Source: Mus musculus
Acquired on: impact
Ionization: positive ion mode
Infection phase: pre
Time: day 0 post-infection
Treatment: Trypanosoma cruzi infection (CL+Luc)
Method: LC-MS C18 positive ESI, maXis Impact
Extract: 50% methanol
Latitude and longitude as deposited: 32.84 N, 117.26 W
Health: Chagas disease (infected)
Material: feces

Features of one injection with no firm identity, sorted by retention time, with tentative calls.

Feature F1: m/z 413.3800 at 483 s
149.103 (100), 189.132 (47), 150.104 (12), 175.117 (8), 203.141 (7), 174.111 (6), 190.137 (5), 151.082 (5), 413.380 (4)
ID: Ion formula probably C29H49O+. A better scan would help confirm this. Some main peaks are unassigned, so the spectrum may be mixed.

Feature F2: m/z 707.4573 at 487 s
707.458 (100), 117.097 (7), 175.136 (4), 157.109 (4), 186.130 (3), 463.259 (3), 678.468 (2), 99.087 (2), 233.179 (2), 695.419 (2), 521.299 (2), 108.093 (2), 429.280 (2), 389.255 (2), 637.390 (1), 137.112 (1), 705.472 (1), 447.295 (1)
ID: Ion formula probably C34H68NaO13+. A better scan would help confirm this.

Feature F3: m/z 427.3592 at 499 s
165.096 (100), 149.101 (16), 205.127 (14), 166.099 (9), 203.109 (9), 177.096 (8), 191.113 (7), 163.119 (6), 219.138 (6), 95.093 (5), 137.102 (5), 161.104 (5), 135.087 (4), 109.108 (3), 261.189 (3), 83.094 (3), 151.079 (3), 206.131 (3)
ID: Ion formula C29H47O2+; adduct and structure open. A better scan would help confirm this. Some main peaks are unassigned, so the spectrum may be mixed.

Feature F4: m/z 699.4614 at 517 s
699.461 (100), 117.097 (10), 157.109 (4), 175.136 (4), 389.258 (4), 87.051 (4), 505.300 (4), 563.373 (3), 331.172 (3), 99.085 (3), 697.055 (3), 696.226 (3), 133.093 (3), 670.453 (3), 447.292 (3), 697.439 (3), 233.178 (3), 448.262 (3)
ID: No annotation.

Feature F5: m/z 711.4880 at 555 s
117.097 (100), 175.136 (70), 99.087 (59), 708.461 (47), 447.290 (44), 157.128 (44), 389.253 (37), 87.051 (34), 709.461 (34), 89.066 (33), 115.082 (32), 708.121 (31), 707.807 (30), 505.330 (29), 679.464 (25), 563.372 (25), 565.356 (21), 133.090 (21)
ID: Mass differences fit CH4O to 679.464.

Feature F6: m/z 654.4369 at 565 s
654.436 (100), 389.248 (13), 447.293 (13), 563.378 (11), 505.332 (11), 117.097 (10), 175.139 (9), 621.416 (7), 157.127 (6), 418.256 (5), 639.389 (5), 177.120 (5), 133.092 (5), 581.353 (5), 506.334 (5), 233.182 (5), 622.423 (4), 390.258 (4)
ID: Mass differences fit C3H9NO2 to 563.378.

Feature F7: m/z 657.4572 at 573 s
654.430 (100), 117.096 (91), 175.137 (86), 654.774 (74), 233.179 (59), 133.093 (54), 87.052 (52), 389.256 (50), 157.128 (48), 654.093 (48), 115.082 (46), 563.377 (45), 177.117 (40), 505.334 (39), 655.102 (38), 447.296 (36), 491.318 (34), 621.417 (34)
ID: Ion formula probably C34H66NaO10+. This spectrum alone may not be enough to confirm it. Some main peaks are unassigned, so the spectrum may be mixed.
